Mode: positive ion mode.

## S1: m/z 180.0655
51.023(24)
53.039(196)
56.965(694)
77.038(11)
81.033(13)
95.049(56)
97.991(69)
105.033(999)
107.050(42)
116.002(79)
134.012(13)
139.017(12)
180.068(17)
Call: Fragments with one fitting formula: 95.049 C6H7O+, 53.039 C4H5+. Retention 299 s.

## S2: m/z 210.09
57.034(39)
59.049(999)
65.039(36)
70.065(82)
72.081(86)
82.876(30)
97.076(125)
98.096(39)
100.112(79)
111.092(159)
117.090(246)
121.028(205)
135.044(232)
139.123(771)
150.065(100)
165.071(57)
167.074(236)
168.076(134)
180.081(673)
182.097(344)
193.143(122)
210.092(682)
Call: Fragments with one fitting formula: 100.112 C6H14N+, 72.081 C4H10N+, 70.065 C4H8N+, 59.049 C3H7O+. Retention 344 s.

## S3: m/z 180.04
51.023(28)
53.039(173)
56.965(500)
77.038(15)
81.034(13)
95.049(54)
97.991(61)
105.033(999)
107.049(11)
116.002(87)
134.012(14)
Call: Fragments with one fitting formula: 53.039 C4H5+. Retention 294 s.

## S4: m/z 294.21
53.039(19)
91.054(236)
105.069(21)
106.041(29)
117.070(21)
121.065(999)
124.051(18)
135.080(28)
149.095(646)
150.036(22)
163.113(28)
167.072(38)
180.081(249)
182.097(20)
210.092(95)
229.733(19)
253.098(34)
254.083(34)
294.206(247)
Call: Fragments with one fitting formula: 91.054 C7H7+. Retention 298 s.

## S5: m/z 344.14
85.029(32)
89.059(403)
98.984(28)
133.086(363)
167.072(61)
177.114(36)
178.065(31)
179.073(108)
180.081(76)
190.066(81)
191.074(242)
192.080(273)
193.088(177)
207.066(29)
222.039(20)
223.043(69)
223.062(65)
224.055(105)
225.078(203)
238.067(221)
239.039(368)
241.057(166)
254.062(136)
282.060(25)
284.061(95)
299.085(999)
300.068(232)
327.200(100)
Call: Fragments with one fitting formula: 133.086 C6H13O3+, 89.059 C4H9O2+. Retention 277 s.

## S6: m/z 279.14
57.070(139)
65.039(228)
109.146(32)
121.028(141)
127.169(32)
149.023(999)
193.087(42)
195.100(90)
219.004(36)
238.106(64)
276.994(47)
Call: Fragments with one fitting formula: 121.028 C7H5O2+, 65.039 C5H5+, 57.070 C4H9+. Retention 299 s.

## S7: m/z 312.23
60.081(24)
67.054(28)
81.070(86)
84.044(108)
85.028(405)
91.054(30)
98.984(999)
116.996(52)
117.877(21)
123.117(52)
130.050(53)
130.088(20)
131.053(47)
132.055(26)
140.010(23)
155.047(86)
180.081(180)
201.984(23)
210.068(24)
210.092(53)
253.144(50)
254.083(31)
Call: Fragments with one fitting formula: 130.050 C5H8NO3+, 123.117 C9H15+, 85.028 C4H5O2+, 84.044 C4H6NO+, 81.070 C6H9+. Retention 338 s.

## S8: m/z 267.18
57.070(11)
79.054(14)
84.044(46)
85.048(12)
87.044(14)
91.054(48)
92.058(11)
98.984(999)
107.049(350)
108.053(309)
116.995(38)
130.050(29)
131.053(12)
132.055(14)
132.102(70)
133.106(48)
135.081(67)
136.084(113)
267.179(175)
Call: Fragments with one fitting formula: 132.102 C6H14NO2+. Retention 281 s.

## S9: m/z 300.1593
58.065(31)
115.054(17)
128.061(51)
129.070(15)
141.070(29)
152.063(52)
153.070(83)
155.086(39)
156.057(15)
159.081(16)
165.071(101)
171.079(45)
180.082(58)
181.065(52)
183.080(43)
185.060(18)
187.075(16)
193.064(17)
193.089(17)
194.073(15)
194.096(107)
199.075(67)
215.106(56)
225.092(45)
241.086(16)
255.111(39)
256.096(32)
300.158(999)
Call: Fragments with one fitting formula: 165.071 C13H9+, 155.086 C12H11+, 141.070 C11H9+, 129.070 C10H9+, 115.054 C9H7+, 58.065 C3H8N+. Retention 320 s.

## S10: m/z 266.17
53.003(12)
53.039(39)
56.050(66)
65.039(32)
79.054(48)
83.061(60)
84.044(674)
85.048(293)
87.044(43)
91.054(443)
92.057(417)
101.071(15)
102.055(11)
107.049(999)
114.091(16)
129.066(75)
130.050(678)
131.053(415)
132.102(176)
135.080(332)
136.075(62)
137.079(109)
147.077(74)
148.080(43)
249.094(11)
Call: Fragments with one fitting formula: 147.077 C5H11N2O3+, 132.102 C6H14NO2+, 91.054 C7H7+, 83.061 C4H7N2+, 56.050 C3H6N+. Retention 278 s.

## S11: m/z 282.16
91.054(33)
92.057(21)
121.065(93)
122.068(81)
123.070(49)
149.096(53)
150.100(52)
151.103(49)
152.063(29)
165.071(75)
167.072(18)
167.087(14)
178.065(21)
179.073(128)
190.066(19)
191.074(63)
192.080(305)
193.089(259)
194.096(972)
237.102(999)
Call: Fragments with one fitting formula: 121.065 C8H9O+. Retention 301 s.

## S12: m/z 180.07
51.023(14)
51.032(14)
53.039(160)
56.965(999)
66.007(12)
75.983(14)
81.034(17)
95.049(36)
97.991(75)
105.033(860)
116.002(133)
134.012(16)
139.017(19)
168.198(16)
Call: Reads as calcium adduct ion (CaC8H14NO+). (p = 0.64). Retention 315 s.

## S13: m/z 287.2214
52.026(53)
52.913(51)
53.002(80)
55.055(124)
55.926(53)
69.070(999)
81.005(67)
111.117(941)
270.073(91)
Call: Fragments with one fitting formula: 111.117 C8H15+, 69.070 C5H9+, 55.055 C4H7+. Retention 314 s.

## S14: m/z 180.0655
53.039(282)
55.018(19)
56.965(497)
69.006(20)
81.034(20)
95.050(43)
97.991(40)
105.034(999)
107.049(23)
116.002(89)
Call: Fragments with one fitting formula: 53.039 C4H5+. Retention 350 s.

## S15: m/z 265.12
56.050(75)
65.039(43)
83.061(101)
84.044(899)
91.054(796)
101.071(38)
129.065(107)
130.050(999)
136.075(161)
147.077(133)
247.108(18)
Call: Fragments with one fitting formula: 147.077 C5H11N2O3+, 130.050 C5H8NO3+, 129.065 C5H9N2O2+, 91.054 C7H7+, 84.044 C4H6NO+, 83.061 C4H7N2+, 56.050 C3H6N+. Retention 340 s.

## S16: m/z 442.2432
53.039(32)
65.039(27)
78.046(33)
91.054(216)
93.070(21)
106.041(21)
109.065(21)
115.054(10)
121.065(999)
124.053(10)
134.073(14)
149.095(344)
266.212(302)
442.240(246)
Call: Fragments with one fitting formula: 121.065 C8H9O+, 91.054 C7H7+. Retention 305 s.

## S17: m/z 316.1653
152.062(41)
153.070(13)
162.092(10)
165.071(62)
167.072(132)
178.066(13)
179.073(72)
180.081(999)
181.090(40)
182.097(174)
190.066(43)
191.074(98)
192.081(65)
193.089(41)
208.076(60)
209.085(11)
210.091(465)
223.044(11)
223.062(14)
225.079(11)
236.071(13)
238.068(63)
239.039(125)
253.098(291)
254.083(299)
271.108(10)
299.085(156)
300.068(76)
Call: Fragments with one fitting formula: 165.071 C13H9+. Retention 276 s.

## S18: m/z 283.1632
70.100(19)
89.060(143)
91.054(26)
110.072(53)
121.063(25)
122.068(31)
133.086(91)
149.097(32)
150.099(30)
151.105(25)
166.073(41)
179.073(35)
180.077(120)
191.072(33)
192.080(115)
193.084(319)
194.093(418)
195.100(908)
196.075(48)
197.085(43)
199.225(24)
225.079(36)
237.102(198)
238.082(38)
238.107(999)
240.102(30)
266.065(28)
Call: Fragments with one fitting formula: 133.086 C6H13O3+, 89.060 C4H9O2+. Retention 275 s.

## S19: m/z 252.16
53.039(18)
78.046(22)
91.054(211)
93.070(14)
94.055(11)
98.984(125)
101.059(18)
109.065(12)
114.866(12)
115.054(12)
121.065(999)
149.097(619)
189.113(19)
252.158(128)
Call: Fragments with one fitting formula: 121.065 C8H9O+, 91.054 C7H7+. Retention 279 s.

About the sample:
Species: Homo sapiens
Mass spectrometer: Q Exactive
Sample: clinical group: resistant hypertension patients; extract: chloroform/methanol/water (1:3:1); smoking: ExSmoker; material: urine; method: pHILIC, Q Exactive, positive mode MS/MS
Study: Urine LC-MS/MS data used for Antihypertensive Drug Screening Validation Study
